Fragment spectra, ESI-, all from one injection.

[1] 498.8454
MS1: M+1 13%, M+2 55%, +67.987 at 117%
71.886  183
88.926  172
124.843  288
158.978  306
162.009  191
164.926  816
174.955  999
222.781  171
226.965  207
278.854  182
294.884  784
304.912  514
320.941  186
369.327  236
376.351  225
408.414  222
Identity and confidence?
Reads as inorganic or metal-containing ion. Elutes at 13.7 min. Energy setting: 35.

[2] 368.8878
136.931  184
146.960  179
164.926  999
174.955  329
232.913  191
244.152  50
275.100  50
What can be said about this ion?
Reads as inorganic or metal-containing ion. The spectrum may be mixed. Elutes at 13.7 min. Energy setting: 35.

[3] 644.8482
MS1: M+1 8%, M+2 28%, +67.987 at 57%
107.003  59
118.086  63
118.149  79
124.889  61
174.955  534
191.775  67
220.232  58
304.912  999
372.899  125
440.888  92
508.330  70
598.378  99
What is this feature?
Reads as inorganic or metal-containing ion. Elutes at 13.7 min. Energy setting: 35.

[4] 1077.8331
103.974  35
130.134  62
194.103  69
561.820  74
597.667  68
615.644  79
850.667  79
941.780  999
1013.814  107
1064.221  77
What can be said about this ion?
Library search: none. No formula scored well. Precursor loses CH2O2 + H2O to 1013.814. Elutes at 13.7 min. Energy setting: 35.

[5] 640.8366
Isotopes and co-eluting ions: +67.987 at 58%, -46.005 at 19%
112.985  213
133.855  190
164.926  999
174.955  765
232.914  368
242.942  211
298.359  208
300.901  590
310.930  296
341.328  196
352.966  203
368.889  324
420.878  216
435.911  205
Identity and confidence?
Reads as inorganic or metal-containing ion. Elutes at 13.7 min. Energy setting: 35.

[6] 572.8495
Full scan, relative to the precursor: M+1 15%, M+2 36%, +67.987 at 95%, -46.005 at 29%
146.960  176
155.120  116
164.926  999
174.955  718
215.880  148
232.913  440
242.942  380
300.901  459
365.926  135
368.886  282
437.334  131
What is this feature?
Reads as inorganic or metal-containing ion. Elutes at 13.7 min. Energy setting: 35.

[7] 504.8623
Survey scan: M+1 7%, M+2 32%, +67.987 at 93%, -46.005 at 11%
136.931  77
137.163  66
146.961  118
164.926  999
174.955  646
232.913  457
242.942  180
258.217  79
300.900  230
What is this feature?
Reads as inorganic or metal-containing ion. Elutes at 13.7 min. Energy setting: 35.

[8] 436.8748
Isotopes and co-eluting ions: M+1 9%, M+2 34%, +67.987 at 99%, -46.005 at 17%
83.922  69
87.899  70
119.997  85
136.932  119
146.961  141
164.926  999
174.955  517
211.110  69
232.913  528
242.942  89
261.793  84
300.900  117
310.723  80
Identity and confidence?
Reads as inorganic or metal-containing ion. Elutes at 13.7 min. Energy setting: 35.

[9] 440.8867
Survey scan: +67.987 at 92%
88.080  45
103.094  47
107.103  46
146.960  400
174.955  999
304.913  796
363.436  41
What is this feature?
Reads as inorganic or metal-containing ion. A better scan would help confirm this. Elutes at 13.7 min. Energy setting: 35.

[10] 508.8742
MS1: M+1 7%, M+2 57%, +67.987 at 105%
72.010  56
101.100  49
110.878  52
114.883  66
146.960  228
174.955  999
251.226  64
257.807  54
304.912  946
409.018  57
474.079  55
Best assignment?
Reads as inorganic or metal-containing ion. Elutes at 13.7 min. Energy setting: 35.

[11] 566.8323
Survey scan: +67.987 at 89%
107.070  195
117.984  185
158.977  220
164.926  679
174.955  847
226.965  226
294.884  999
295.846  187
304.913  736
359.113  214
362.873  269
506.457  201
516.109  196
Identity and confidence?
Reads as inorganic or metal-containing ion. Elutes at 13.7 min. Energy setting: 35.

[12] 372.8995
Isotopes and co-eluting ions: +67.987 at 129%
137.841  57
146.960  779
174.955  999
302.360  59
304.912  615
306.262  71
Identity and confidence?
Reads as inorganic or metal-containing ion. Elutes at 13.7 min. Energy setting: 35.

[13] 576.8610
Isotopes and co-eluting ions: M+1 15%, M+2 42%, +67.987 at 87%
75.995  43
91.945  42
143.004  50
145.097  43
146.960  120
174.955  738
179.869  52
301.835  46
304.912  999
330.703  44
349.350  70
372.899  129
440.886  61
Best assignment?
Reads as inorganic or metal-containing ion. Elutes at 13.7 min. Energy setting: 35.

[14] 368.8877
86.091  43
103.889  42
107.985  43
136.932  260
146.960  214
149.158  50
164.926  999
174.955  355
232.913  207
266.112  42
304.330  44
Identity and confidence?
Reads as inorganic or metal-containing ion. The spectrum may be mixed. Elutes at 13.7 min. Energy setting: 35.

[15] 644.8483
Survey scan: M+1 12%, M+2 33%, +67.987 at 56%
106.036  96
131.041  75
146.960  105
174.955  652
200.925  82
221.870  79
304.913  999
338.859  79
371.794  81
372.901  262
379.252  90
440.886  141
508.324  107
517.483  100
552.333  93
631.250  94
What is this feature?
Reads as inorganic or metal-containing ion. Elutes at 13.7 min. Energy setting: 35.

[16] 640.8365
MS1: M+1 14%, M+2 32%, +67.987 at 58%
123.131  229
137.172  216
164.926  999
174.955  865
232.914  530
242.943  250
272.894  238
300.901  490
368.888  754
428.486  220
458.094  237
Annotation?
Reads as inorganic or metal-containing ion. Elutes at 13.7 min. Energy setting: 35.

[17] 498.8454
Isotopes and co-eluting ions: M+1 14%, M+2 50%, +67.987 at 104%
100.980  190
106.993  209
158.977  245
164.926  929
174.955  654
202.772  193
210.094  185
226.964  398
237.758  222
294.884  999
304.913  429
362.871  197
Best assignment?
Reads as inorganic or metal-containing ion. Elutes at 13.7 min. Energy setting: 35.

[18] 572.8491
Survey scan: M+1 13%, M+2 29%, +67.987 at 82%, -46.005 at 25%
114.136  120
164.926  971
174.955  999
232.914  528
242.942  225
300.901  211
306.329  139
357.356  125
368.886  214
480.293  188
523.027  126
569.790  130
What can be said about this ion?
Reads as inorganic or metal-containing ion. Elutes at 13.7 min. Energy setting: 35.

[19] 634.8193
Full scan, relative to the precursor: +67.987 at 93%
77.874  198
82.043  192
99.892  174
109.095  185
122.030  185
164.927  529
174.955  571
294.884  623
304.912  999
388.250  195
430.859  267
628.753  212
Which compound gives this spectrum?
Reads as inorganic or metal-containing ion. Elutes at 13.7 min. Energy setting: 35.

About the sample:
Organism or sample type: Homo sapiens
Mass spectrometer: Obitrap ID-X Tribrid
Time: 834 days post-mortem
Clinical group: deceased body donor
Decomposition stage: Skeletonised
Material: tibial bone
Method: HILIC, negative ESI, metabolomics
Project: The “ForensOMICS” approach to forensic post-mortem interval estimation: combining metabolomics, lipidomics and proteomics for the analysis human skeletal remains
